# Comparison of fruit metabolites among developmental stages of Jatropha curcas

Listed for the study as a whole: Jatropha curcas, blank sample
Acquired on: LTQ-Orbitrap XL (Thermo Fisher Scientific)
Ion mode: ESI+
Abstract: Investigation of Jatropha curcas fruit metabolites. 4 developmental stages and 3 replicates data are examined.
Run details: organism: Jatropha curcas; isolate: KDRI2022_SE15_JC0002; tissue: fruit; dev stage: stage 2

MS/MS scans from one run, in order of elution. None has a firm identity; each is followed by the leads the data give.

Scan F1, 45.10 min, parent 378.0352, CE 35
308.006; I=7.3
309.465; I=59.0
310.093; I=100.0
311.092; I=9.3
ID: Reads as inorganic or metal-containing ion. A better scan would help confirm this. Confidence 0.78.

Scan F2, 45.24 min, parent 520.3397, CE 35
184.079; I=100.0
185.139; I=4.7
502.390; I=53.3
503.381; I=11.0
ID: Composition C26H51NO7P+; not identified further. A better scan would help confirm this. Much of the strong signal is not assigned to this ion.

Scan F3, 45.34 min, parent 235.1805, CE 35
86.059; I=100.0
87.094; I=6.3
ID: Tentative composition C14H23N2O+. Confidence 0.50.
Annotated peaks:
  86.059: C4H8NO+

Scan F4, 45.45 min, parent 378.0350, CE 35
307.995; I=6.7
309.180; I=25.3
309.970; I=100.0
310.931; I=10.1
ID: Reads as inorganic or metal-containing ion. Confidence 0.80.

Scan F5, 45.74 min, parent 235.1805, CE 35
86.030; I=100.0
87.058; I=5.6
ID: Tentative composition C14H23N2O+. Much of the strong signal is not assigned to this ion.

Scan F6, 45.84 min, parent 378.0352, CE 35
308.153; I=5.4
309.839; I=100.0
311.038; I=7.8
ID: Reads as inorganic or metal-containing ion. A better scan would help confirm this. Confidence 0.78.

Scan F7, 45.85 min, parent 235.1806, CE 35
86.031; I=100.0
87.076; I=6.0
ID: Tentative composition C14H23N2O+. Much of the strong signal is not assigned to this ion.

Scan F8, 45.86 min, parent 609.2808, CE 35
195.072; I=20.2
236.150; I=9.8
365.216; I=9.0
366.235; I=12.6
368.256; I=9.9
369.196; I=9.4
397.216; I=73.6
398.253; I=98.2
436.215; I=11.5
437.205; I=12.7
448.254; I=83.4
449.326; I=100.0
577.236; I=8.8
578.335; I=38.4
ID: Tentative composition C33H41N2O9+. A better scan would help confirm this.

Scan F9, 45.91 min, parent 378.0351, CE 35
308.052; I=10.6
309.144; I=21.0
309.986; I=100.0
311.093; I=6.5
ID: Reads as inorganic or metal-containing ion. A better scan would help confirm this. Confidence 0.78.

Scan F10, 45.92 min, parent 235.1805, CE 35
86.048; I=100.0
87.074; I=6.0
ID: Tentative composition C14H23N2O+. Confidence 0.66.

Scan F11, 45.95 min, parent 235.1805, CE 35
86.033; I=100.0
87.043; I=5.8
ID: Tentative composition C14H23N2O+. Much of the strong signal is not assigned to this ion.

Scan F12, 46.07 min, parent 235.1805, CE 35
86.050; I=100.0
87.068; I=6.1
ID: Tentative composition C14H23N2O+. Much of the strong signal is not assigned to this ion.

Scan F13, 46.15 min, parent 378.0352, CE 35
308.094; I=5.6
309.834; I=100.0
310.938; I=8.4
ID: Reads as inorganic or metal-containing ion. A better scan would help confirm this. Confidence 0.78.

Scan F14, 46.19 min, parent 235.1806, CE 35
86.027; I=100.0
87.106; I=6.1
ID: Tentative composition C14H23N2O+. Much of the strong signal is not assigned to this ion.

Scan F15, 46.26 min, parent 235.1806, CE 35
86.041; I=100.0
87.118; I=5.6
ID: Tentative composition C14H23N2O+. Much of the strong signal is not assigned to this ion.
